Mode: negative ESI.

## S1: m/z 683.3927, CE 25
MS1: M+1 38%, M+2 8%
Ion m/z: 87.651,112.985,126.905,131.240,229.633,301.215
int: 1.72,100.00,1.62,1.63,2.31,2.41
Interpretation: Best ion formula, uncertain: C33H60N2NaO9S-. Another ion of the same compound would help confirm this. Observed at 5.2 min.

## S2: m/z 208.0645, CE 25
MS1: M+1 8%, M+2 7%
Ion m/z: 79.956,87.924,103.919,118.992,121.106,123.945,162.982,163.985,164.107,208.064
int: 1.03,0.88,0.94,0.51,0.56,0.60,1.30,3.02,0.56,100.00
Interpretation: Best ion formula, uncertain: C7H14NO4S-. This spectrum alone may not be enough to confirm it. Observed at 3.2 min.

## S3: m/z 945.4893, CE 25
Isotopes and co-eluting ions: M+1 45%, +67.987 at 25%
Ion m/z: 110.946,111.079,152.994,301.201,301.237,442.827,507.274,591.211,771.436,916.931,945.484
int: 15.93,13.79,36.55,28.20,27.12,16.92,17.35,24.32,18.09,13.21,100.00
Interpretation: Ion formula C45H80NaO15P2-; adduct and structure open. Another ion of the same compound would help confirm this. Observed at 5.4 min.

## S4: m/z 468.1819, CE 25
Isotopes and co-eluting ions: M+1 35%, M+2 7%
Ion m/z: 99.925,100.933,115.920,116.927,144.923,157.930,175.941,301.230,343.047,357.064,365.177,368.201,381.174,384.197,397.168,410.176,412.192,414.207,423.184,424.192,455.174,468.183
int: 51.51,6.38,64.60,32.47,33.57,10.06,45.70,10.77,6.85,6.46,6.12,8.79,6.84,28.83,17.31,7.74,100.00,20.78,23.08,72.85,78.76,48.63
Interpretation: Mass differences fit CO2 to 424.192. Ranked ion formulas (unconfirmed): C29H26NO5- 0.77. Top candidate: [M-H]- of C29H27NO5. If C29H26NO5-: main product ions: 424.192 C28H26NO3-, 412.192 C27H26NO3-, 410.176 C27H24NO3-, 384.197 C26H26NO2-, 368.201 C26H26NO-. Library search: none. Observed at 4.3 min.

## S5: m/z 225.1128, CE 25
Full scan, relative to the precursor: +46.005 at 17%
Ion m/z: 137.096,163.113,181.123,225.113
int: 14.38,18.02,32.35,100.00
annotation: -,C11H15O-,C11H17O2-,precursor
Interpretation: Best ion formula, uncertain: C12H17O4-. Observed at 4.1 min.

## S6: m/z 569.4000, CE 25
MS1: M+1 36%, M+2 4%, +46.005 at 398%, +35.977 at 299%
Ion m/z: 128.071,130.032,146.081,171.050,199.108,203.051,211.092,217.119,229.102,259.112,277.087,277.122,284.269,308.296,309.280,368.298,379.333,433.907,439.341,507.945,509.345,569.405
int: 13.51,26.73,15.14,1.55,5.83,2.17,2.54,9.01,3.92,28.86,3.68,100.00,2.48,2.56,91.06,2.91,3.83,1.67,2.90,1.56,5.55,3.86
annotation: C6H10NO2-,C5H8NOS-,C6H12NO3-,-,C9H15N2O3-,-,-,C9H17N2O4-,-,-,-,-,-,-,C20H37O2-,-,-,-,-,-,-,precursor
Interpretation: Best ion formula, uncertain: C31H57N2O5S-. Another ion of the same compound would help confirm this. Observed at 5.2 min.

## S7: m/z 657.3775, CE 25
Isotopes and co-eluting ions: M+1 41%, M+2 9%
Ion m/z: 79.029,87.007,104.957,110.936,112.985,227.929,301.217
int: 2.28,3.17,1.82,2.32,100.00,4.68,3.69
annotation: -,-,-,-,C2H2NaO4-,-,-
Interpretation: Best ion formula, uncertain: C31H58N2NaO9S-. Another ion of the same compound would help confirm this. Observed at 5.1 min.

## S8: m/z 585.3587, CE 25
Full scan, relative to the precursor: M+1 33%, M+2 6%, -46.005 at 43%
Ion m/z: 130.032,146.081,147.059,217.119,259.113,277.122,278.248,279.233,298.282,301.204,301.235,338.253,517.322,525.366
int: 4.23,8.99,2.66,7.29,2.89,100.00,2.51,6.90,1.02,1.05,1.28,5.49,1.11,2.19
annotation: C5H8NOS-,C6H12NO3-,-,C9H17N2O4-,-,-,-,C18H31O2-,-,-,-,C20H36NOS-,-,-
Interpretation: Best ion formula, uncertain: C30H53N2O7S-. Observed at 3.3 min.

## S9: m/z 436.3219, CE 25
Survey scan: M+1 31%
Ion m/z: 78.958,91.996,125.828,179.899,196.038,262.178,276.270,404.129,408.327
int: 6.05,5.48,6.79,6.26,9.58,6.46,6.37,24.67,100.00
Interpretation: Mass differences fit CO to 408.327. Ranked ion formulas (unconfirmed): C29H42NO2- 0.62. Top candidate: [M-H]- of C29H43NO2. If C29H42NO2-: main product ions: 408.327 C28H42NO-, 276.270 C19H34N-. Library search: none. Observed at 4.2 min.

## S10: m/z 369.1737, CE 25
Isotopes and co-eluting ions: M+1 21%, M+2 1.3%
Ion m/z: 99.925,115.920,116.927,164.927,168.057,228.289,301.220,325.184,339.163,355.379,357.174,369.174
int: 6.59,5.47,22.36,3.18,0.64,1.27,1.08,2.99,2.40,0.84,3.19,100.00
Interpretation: Mass differences fit CH2O to 339.163, CO2 to 325.184. No confident formula. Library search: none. Observed at 5.1 min.

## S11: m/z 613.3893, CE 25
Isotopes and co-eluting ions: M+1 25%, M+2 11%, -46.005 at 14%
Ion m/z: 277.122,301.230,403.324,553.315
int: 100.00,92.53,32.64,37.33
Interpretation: Best ion formula, uncertain: C34H54N4O4P-. Observed at 4.6 min.

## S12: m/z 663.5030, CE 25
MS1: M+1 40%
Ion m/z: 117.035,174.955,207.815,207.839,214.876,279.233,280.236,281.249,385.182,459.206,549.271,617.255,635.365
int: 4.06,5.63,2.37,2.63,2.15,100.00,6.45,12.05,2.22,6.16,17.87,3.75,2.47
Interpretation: Ranked ion formulas (unconfirmed): C40H71O5S- 0.09. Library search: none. Observed at 3.4 min.

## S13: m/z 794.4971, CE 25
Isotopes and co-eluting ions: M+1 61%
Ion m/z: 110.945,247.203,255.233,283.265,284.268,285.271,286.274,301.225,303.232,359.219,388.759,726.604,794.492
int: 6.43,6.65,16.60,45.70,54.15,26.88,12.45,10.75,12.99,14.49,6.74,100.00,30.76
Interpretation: Best ion formula, uncertain: C43H73NO10P-. Observed at 4.4 min.

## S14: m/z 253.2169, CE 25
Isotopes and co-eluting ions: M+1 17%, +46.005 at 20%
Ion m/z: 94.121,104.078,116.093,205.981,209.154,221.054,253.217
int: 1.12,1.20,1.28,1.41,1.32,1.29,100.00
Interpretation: Ion formula C16H29O2-; adduct and structure open. A better scan would help confirm this. Observed at 3.1 min.

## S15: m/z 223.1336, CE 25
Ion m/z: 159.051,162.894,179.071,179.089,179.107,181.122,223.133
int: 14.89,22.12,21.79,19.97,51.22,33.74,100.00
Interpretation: Best ion formula, uncertain: C13H19O3-. A better scan would help confirm this. The spectrum may be mixed. Observed at 5.3 min.

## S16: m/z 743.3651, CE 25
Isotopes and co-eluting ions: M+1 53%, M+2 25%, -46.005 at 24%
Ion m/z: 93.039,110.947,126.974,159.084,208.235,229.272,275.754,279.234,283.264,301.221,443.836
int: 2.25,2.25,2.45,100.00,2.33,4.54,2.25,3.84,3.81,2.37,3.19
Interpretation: No confident formula. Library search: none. Observed at 4.4 min.

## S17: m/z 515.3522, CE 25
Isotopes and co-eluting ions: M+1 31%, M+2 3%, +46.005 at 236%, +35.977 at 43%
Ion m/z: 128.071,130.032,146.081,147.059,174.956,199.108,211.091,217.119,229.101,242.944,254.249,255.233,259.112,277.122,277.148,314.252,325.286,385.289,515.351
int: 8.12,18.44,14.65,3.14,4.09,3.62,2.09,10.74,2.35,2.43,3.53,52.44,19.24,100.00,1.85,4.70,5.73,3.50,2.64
annotation: C6H10NO2-,C5H8NOS-,C6H12NO3-,-,-,-,-,C9H17N2O4-,-,-,-,C16H31O2-,-,-,-,C18H36NOS-,C19H37N2O2-,-,precursor
Interpretation: Ion C27H51N2O5S-, likely [M-H]- of C27H52N2O5S; structure open. Observed at 3.4 min.
Possible structures for C27H52N2O5S [M-H]- (probability): CCCCCCCCCCCCCCCC(=O)SCCNC(=O)CCNC(=O)C(O)C(C)(C)CO (in silico) 15%; CCCCCCCCCCCCCCCC(=O)OC(C(=O)NCCC(=O)NCCS)C(C)(C)CO (in silico) 6%; something else 79%

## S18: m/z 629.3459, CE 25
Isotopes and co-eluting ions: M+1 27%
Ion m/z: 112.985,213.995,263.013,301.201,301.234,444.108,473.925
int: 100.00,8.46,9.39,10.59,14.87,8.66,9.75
annotation: C2H2NaO4-,-,-,C16H29O5-,-,-,-
Interpretation: Best ion formula, uncertain: C29H54N2NaO9S-. Another ion of the same compound would help confirm this. Observed at 3.5 min.

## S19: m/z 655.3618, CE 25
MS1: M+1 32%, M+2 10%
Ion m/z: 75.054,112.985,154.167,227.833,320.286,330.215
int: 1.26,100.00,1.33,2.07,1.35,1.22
annotation: -,C2H2NaO4-,-,-,-,-
Interpretation: Best ion formula, uncertain: C31H56N2NaO9S-. Another ion of the same compound would help confirm this. Observed at 3.7 min.

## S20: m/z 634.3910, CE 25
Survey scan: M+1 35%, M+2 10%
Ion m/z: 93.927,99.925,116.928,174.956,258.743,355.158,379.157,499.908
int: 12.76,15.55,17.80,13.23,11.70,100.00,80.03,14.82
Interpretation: Ranked ion formulas (unconfirmed): C42H52NO4- 0.71. Top candidate: [M-H]- of C42H53NO4. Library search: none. Observed at 4.1 min.

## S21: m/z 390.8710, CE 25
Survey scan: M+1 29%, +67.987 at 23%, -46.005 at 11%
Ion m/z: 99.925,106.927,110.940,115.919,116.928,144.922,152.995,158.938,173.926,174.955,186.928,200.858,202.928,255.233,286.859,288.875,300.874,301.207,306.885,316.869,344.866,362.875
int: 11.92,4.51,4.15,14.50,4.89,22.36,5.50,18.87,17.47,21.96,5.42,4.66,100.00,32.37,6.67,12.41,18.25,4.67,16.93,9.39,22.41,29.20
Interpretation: Likely inorganic or metal-containing ion. Observed at 3.3 min.

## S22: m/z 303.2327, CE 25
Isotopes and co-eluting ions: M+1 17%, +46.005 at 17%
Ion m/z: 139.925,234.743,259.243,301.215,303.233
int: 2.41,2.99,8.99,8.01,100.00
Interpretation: Best ion formula, uncertain: C20H31O2-. May be an in-source fragment. Observed at 4.4 min.

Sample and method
Sample origin: Mus musculus
Acquired on: Thermo Q Exactive Plus Orbitrap
Sample: material: liver; time: 3 h NAC; genotype: wild type; method: negative mode, reversed phase C18; treatment: 24 h fasting then N-acetylcysteine; chromatography: Reversed phase; ACQUITY UPLC CSH C18 (100 x 2.1mm,1.7um)
Dataset: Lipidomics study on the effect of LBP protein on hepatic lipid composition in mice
